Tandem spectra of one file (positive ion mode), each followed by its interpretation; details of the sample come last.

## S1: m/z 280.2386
+++ (50-100%): 280.2382 [C16H30N3O+ precursor] | ++ (10-50%): 212.1757 [C11H22N3O+ (C5H8 lost)], 144.1131 [C6H14N3O+ (C10H16 lost)] | + (0-10%): 84.0809 [C5H10N+ (C11H20N2O lost)], 126.1025 [C6H12N3+ (C10H18O lost)], 263.1281, 140.1181 [C7H14N3+ (C9H16O lost)], 245.1171, 127.0865 [C6H11N2O+ (C10H19N lost)], 186.0547, 217.1223, 238.1518, 102.0914 [C5H12NO+ (C11H18N2 lost)], 262.1516, 153.0544, 154.0580, 262.0869, 85.0650 [C5H9O+ (C11H21N3 lost)], 208.1809 [C12H22N3+ (C4H8O lost)], 199.1115, 234.1536, 203.1069, 245.0812, 107.0854 [C8H11+ (C8H19N3O lost)], 263.1642, 262.1836, 98.0601, 119.0856, 81.0700, 248.1342, 205.0855, 171.1175, 220.1416, 252.0772, 93.0697, 245.1541
ID: C16H30N3O+; most likely C16H29N3O as [M+H]+. No structure assigned. This scan alone may not settle the call. RT 7.5 min.

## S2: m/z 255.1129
+++ (50-100%): 255.1130 [C15H15N2O2+ precursor], 227.1179 [C14H15N2O+ (CO lost)] | ++ (10-50%): 240.0894 [C14H12N2O2+•], 161.1325, 212.0918, 227.0828, 201.1636, 109.1012, 107.0855 [C8H11+ (C7H4N2O2 lost)], 145.1011 [C11H13+ (C4H2N2O2 lost)], 125.0960, 85.0649 [C5H9O+ (C10H6N2O lost)], 237.1847, 159.1168 [C12H15+ (C3N2O2 lost)], 121.1011, 219.1740, 95.0855 [C7H11+ (C8H4N2O2 lost)], 199.1240, 81.0700 [C6H9+ (C9H6N2O2 lost)], 237.1478 | + (0-10%): 225.0659 [C13H9N2O2+ (C2H6 lost)], 111.0805 [C7H11O+ (C8H4N2O lost)], 119.0854 [C9H11+ (C6H4N2O2 lost)], 105.0699 [C8H9+ (C7H6N2O2 lost)], 93.0699 [C7H9+ (C8H6N2O2 lost)], 133.1011, 239.0814 [C14H11N2O2+ (CH4 lost)], 219.1390, 210.0892, 97.0648 [C6H9O+ (C9H6N2O lost)], 184.1123 [C13H14N+ (C2HNO2 lost)], 135.1167, 211.0861 [C13H11N2O+ (C2H4O lost)], 109.0648 [C7H9O+ (C8H6N2O lost)], 173.1324, 191.1430
ID: C15H15N2O2+; most likely C15H14N2O2 as [M+H]+. No structure assigned. RT 7.5 min.

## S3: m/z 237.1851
+++ (50-100%): 219.1380, 107.0855 [C8H11+ (C7H14O2 lost)], 159.1168 [C12H15+ (C3H10O2 lost)], 191.1430 [C13H19O+ (C2H6O lost)], 121.1011, 133.1011, 237.1840 [C15H25O2+ precursor], 145.1011, 109.1012 [C8H13+ (C7H12O2 lost)], 161.1325 [C12H17+ (C3H8O2 lost)], 177.1272 [C12H17O+ (C3H8O lost)], 173.1325 [C13H17+ (C2H8O2 lost)], 93.0699 [C7H9+ (C8H16O2 lost)], 95.0854 [C7H11+ (C8H14O2 lost)], 177.0910, 135.0803 [C9H11O+ (C6H14O lost)], 149.0961 [C10H13O+ (C5H12O lost)], 105.0698 [C8H9+ (C7H16O2 lost)], 135.1167 [C10H15+ (C5H10O2 lost)], 119.0854 [C9H11+ (C6H14O2 lost)], 81.0700 [C6H9+ (C9H16O2 lost)] | ++ (10-50%): 125.0959 [C8H13O+ (C7H12O lost)], 85.0649 [C5H9O+ (C10H16O lost)], 131.0855, 111.0804 [C7H11O+ (C8H14O lost)], 219.1731, 201.1636 [C15H21+ (2 H2O lost)], 163.1116 [C11H15O+ (C4H10O lost)], 109.0648 [C7H9O+ (C8H16O lost)], 191.1065, 149.1325 [C11H17+ (C4H8O2 lost)], 123.0803 [C8H11O+ (C7H14O lost)], 219.1027, 97.0648 [C6H9O+ (C9H16O lost)], 161.0960, 137.0960 [C9H13O+ (C6H12O lost)]
ID: C15H25O2+; most likely C15H24O2 as [M+H]+. No structure assigned. RT 7.5 min.

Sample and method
Source given for the study: intertidal stromatolite eubacteria ensemble
MS platform: Q Exactive
Run details: method: C18 reverse phase, positive ESI, Q Exactive; material: pool water (dissolved organic matter); site: S8; setting: stromatolite barrage pool
Project: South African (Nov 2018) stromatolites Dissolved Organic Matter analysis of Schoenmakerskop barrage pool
